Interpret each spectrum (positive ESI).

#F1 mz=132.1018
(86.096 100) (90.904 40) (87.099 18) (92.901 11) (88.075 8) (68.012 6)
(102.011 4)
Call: Ion C6H14NO2+, likely [M+H]+ of C6H13NO2; structure open. This scan alone may not settle the call. (p = 0.79). Observed at 148 s.
Ranked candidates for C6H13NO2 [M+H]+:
  tert-leucine, CC(C)(C)C(N)C(=O)O 0.14
  Isoleucine, CCC(C)C(N)C(=O)O 0.05
  Leucine, CC(C)CC(N)C(=O)O 0.04
  other 0.77
Peak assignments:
  86.096: C5H12N+ (loss of CH2O2)
  88.075: C4H10NO+ (loss of C2H4O)

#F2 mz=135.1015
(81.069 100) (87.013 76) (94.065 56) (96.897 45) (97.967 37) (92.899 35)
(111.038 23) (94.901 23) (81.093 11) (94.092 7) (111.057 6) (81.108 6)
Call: Ion C6H15O3+, likely [M+H]+ of C6H14O3; structure open. Much of the strong signal is not assigned to this ion. Observed at 151 s.

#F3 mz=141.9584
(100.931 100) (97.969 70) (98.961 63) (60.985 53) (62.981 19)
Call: Likely inorganic or metal-containing ion. (p = 0.80). Observed at 154 s.

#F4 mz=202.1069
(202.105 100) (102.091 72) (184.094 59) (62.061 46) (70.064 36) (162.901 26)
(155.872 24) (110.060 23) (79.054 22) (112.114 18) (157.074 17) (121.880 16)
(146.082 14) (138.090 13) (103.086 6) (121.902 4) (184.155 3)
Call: Precursor loses C5H8O4 to 70.064. Observed at 154 s.

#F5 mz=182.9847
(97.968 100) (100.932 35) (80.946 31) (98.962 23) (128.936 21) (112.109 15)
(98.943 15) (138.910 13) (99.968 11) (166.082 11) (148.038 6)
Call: Likely inorganic or metal-containing ion. (p = 0.80). Observed at 154 s.

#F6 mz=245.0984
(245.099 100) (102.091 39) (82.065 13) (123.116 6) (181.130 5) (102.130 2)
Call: No confident match or formula. Observed at 156 s.

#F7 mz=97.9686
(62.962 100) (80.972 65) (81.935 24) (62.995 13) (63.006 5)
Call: Likely inorganic or metal-containing ion. This scan alone may not settle the call. (p = 0.78). Observed at 157 s.

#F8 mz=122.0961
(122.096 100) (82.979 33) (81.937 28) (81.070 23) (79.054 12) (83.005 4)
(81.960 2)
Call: Ion formula probably C8H12N+. Observed at 157 s.

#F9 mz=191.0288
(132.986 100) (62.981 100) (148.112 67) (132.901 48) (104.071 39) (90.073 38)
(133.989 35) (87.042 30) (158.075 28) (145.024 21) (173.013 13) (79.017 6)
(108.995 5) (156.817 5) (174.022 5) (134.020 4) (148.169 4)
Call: Precursor loses CH2O2 to 145.024. Observed at 159 s.

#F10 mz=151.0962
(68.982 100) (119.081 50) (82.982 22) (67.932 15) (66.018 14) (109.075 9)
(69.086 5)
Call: Ion C6H15O4+, likely [M+H]+ of C6H14O4; structure open. Much of the strong signal is not assigned to this ion. Observed at 159 s.

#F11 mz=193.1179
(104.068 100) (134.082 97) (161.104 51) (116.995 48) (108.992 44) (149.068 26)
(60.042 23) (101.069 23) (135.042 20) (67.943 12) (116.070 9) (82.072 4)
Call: Ion formula probably C7H17N2O4+. The call may need more than this one scan. Much of the strong signal is not assigned to this ion. Observed at 159 s.

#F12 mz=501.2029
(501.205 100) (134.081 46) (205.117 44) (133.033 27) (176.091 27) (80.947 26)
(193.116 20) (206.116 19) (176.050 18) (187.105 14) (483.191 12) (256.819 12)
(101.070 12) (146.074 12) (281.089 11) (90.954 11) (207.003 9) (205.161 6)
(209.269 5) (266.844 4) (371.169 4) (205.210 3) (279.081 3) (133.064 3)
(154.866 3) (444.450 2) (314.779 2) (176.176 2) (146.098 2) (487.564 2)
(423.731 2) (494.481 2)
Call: Precursor loses H2O to 483.191. Observed at 160 s.

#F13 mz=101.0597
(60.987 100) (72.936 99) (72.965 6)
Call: Ion C5H9O2+, likely [M+H]+ of C5H8O2; structure open. Much of the strong signal is not assigned to this ion. Observed at 162 s.

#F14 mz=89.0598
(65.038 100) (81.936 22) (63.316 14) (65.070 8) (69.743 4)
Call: Ion formula probably C4H9O2+. Much of the strong signal is not assigned to this ion. Observed at 162 s.

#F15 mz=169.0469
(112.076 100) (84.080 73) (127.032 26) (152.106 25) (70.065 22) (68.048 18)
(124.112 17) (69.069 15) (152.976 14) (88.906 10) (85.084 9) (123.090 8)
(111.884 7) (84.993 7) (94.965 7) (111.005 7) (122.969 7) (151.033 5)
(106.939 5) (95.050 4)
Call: No confident match or formula. Observed at 165 s.

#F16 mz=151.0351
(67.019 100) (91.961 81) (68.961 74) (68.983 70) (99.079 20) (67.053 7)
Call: Precursor loses C3H9N to 91.961. Observed at 165 s.

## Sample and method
Species: Homo sapiens
Acquired on: 6540 Q-TOF LC/MS
Study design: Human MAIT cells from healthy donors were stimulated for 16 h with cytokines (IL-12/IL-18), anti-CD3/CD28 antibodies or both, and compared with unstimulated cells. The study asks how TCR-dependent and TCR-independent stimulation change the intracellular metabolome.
Time: 16 h
Material: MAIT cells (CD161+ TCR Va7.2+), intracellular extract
Treatment: IL-12/IL-18 cytokines
Dataset: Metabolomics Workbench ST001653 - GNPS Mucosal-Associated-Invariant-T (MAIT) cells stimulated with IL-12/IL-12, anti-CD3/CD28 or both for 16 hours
